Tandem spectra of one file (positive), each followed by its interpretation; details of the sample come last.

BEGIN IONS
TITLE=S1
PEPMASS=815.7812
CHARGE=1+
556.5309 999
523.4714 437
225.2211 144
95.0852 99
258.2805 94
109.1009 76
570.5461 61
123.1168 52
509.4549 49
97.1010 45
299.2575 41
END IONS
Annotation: By mass alone: 123.1168 C9H15+, 109.1009 C8H13+, 95.0852 C7H11+. Formula: undetermined. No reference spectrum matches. Observed at 27.4 min.

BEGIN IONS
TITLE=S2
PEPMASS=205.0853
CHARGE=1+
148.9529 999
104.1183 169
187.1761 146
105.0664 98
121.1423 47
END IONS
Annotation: Ion formula probably C12H13O3+. A better scan would help confirm this. Much of the strong signal is not assigned to this ion. Observed at 27.4 min.

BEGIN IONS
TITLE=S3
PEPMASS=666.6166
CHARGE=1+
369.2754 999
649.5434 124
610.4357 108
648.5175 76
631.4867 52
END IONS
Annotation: Ion formula probably C45H80NO2+. A better scan would help confirm this. Observed at 28.4 min.

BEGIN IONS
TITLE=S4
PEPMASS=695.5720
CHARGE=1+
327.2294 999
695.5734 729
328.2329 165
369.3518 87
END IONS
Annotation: Likely the lipid CE 20:4 (C47H76O2, [M+Na]+). Observed at 28.0 min.
Peaks: 695.5734: precursor | 369.3518: C27H45+ | 327.2294: C20H32NaO2+

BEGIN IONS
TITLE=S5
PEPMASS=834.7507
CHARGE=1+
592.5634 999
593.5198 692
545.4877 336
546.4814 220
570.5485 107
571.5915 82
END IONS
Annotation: Ion formula probably C52H100NO6+. A better scan would help confirm this. Observed at 27.7 min.

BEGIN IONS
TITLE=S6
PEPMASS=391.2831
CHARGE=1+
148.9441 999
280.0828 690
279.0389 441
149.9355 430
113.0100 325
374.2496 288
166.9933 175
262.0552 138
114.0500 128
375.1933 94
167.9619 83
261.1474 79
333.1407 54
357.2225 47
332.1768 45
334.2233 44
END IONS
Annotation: Ion formula probably C24H39O4+. Much of the strong signal is not assigned to this ion. Observed at 27.9 min.

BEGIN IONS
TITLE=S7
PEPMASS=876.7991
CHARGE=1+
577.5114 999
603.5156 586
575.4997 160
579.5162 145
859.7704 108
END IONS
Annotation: The ion is C55H106NO6+. Observed at 28.2 min.

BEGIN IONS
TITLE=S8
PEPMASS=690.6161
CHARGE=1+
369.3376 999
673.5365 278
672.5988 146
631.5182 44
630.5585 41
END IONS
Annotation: Ion formula probably C47H80NO2+. Observed at 28.0 min.
Peaks: 630.5585: C44H72NO+ loss of C3H8O | 369.3376: C26H43N+•

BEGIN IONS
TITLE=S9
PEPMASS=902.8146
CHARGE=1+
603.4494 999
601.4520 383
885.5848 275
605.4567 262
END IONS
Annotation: Ion formula probably C57H108NO6+. Much of the strong signal is not assigned to this ion. Observed at 28.2 min.

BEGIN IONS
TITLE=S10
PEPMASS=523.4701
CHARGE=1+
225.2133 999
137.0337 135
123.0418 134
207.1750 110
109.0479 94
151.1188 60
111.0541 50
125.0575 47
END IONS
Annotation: The ion is C33H63O4+. A better scan would help confirm this. Observed at 27.6 min.

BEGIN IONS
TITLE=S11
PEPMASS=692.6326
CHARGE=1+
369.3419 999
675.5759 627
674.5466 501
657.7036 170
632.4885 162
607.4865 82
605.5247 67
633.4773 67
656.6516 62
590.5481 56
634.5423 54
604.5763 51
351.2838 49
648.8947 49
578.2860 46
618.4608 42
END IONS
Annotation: The ion is C47H82NO2+. A better scan would help confirm this. Observed at 28.5 min.

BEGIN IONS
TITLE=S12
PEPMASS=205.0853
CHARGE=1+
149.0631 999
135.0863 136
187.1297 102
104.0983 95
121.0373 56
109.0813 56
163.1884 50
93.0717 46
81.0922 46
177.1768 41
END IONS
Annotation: Ion formula probably C12H13O3+. A better scan would help confirm this. Much of the strong signal is not assigned to this ion. Observed at 28.4 min.

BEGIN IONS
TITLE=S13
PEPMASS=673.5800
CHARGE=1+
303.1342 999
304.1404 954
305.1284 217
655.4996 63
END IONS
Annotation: Ion formula probably C45H76NaO2+. What was isolated is the M+2 isotope of that ion. Observed at 28.4 min.

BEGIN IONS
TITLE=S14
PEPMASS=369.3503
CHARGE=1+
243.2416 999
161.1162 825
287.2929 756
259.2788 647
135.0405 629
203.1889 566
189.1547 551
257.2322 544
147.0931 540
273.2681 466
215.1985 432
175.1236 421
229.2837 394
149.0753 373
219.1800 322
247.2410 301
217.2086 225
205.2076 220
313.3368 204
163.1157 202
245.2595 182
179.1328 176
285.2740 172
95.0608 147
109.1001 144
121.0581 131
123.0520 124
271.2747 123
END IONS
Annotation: The ion is C27H45+. A better scan would help confirm this. Much of the strong signal is not assigned to this ion. Observed at 28.3 min.

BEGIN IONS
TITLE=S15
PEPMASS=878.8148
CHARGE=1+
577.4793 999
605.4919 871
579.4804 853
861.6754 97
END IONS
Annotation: Ion formula probably C55H108NO6+. A better scan would help confirm this. Much of the strong signal is not assigned to this ion. Observed at 28.6 min.

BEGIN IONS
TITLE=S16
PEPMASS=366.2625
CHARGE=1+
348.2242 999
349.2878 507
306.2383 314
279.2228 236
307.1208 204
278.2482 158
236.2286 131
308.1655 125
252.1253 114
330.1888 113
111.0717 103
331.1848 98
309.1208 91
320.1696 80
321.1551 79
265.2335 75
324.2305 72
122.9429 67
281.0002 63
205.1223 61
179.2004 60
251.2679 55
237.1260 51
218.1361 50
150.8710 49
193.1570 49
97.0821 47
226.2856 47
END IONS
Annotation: Ion formula probably C21H36NO4+. Much of the strong signal is not assigned to this ion. Observed at 28.8 min.

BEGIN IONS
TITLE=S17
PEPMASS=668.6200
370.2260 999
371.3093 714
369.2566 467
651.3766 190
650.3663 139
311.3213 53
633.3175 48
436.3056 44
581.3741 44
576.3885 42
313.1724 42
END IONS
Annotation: Ion formula probably C41H82NO5+. A better scan would help confirm this. Much of the strong signal is not assigned to this ion. Observed at 28.3 min.

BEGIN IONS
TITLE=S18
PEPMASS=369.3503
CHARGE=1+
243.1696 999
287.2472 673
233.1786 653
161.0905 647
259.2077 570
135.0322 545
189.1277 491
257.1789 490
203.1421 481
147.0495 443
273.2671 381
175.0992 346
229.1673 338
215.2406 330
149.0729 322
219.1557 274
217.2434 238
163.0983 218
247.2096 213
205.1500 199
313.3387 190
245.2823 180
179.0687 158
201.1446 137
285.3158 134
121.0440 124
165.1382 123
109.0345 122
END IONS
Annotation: The ion is C27H45+. A better scan would help confirm this. Much of the strong signal is not assigned to this ion. Observed at 27.8 min.

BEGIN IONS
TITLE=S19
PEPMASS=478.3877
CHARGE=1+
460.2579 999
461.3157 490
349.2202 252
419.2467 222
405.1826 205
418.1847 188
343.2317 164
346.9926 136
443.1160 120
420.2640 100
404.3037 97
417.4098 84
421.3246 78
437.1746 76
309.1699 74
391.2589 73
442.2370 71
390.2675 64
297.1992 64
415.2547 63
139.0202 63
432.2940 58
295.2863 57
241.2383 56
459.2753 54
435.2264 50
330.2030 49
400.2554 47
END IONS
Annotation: Ion formula probably C29H52NO4+. A better scan would help confirm this. Much of the strong signal is not assigned to this ion. Observed at 27.4 min.

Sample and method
Mass spectrometer: LTQ Velos ETD
Run type: pooled QC
Method: LC-MS/MS lipidomics, positive mode
Dataset: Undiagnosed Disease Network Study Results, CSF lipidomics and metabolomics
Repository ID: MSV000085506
